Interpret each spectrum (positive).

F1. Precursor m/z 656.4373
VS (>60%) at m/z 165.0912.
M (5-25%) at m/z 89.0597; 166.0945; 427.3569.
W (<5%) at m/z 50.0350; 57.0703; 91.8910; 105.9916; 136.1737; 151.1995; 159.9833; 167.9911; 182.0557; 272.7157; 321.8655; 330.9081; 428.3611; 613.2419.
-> Ion formula probably C35H62NO10+. RT = 315 s

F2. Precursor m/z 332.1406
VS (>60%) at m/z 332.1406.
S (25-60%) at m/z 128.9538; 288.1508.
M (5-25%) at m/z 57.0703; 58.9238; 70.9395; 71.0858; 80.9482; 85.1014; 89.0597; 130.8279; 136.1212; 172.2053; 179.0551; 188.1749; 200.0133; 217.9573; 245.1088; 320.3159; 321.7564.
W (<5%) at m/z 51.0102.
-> Losses from the precursor: CO2 to 288.1508. C17H19FN3O3+; most likely C17H18FN3O3 as [M+H]+. No structure assigned. RT = 363 s

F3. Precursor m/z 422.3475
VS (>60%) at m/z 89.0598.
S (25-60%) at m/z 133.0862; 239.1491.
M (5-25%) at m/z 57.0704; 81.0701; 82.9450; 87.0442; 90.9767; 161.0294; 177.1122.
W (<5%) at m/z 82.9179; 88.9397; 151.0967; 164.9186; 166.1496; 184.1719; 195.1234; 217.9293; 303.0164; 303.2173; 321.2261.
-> Fragments with one fitting formula: 133.0862 C6H13O3+, 89.0598 C4H9O2+, 87.0442 C4H7O2+, 81.0701 C6H9+, 57.0704 C4H9+. Often a marker: 133.0862 (polyethylene glycol unit), 89.0598 (polyethylene glycol unit); isomers are possible. Formula candidates: C22H48NO6+ (score 0.58, explains 60%). If right, neutral C22H44O6, [M+NH4]+. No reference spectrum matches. RT = 377 s

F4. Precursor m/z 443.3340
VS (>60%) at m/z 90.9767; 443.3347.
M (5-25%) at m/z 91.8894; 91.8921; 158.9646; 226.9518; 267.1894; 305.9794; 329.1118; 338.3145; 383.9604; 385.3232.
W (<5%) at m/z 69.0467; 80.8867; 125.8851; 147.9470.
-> Ion formula probably C23H48NaO6+. Another ion of the same compound would help confirm this. Some main peaks are unassigned, so the spectrum may be mixed. RT = 378 s

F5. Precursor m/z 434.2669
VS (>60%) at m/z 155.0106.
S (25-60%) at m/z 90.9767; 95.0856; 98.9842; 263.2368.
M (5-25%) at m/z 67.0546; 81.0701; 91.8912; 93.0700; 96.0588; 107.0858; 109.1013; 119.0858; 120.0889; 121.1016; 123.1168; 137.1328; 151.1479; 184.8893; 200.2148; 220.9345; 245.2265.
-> Fragments with one fitting formula: 137.1328 C10H17+, 119.0858 C9H11+, 109.1013 C8H13+, 107.0858 C8H11+, 95.0856 C7H11+, 93.0700 C7H9+, 81.0701 C6H9+, 67.0546 C5H7+. Formula: undetermined. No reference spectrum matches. RT = 379 s

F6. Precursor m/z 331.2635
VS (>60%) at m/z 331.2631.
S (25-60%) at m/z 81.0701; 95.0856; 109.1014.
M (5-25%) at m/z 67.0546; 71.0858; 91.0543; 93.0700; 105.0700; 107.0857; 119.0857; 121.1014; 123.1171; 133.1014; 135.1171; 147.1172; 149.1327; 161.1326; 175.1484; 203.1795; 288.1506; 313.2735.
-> A weak lead: FA 22:4;O, C22H36O3, [M+H-H2O]+. RT = 400 s

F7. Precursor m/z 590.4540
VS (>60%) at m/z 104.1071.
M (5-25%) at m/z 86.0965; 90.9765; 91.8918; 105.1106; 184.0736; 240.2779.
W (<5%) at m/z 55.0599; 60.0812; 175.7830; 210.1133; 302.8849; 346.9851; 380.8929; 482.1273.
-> Fragments with one fitting formula: 104.1071 C5H14NO+, 86.0965 C5H12N+. Often a marker: 104.1071 (choline); isomers are possible. Formula candidates: C32H65NO6P+ (score 0.49, explains 50%). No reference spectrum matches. RT = 417 s

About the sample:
Organism or sample type: Homo sapiens
MS platform: Q Exactive
Preparation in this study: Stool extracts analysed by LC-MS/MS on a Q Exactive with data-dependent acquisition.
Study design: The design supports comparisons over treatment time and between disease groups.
Material: feces
Time: week 4
Clinical group: ulcerative colitis
Data set: Untargeted Metabolomics Samples UCSD
